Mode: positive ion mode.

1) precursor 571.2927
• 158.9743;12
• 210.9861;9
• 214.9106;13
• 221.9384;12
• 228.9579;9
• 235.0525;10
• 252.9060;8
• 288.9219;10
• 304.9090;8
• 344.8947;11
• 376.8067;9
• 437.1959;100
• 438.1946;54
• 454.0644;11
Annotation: Best ion formula, uncertain: C32H43O9+. A better scan would help confirm this. Some main peaks are unassigned, so the spectrum may be mixed. Eluted at 330 s.

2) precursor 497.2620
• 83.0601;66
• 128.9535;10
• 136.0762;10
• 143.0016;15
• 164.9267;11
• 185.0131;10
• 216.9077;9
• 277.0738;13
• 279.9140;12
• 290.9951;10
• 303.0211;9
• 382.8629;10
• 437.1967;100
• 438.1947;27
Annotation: Fragments with one fitting formula: 136.0762 C8H10NO+, 83.0601 C4H7N2+. Formula: undetermined. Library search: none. Eluted at 333 s.

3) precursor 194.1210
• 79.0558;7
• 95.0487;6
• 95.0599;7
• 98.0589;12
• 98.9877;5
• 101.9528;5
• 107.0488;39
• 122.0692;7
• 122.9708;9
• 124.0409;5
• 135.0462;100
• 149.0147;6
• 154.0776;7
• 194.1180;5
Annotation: Formula: undetermined. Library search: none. Eluted at 334 s.

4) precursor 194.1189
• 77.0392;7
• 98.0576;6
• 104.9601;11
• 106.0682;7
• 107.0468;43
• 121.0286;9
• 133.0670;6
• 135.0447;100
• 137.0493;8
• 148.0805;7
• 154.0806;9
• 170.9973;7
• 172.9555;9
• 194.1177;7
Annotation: The ion is C11H16NO2+. A better scan would help confirm this. Eluted at 338 s.
Peak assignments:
  77.0392 = C6H5+
  121.0286 = C7H5O2+
  135.0447 = C8H7O2+
  194.1177 = precursor

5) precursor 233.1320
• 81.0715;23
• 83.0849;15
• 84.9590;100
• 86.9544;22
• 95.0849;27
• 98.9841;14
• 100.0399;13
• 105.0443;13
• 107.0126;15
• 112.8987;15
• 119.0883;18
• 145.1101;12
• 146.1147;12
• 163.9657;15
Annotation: Fragments with one fitting formula: 100.0399 C4H6NO2+, 95.0849 C7H11+, 83.0849 C6H11+. Formula: undetermined. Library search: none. Eluted at 340 s.

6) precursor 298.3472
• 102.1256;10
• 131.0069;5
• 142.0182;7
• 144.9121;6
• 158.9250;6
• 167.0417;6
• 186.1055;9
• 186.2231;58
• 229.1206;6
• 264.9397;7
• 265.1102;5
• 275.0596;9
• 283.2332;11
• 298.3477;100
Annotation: Best ion formula, uncertain: C20H44N+. Eluted at 348 s.

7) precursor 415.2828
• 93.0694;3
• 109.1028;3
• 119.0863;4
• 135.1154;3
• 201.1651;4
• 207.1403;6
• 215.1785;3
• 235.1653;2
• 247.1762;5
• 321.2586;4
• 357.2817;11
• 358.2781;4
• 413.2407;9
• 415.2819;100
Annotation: Best ion formula, uncertain: C24H40NaO4+. Eluted at 351 s.

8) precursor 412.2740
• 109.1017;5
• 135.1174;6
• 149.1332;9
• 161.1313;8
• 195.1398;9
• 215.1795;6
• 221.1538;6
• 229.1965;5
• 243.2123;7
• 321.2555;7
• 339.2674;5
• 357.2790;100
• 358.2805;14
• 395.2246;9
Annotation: Fragments with one fitting formula: 149.1332 C11H17+, 135.1174 C10H15+, 109.1017 C8H13+. Formula: undetermined. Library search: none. Eluted at 356 s.

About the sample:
Source given for the study: multiple bacteria species
Instrument: maXis
Medium: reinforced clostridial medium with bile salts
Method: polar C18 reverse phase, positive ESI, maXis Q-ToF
Material: bacterial culture
Time: 72 h anaerobic incubation
Extract: methanol
Strain: Porphyromonas sp. KLE1280
Study: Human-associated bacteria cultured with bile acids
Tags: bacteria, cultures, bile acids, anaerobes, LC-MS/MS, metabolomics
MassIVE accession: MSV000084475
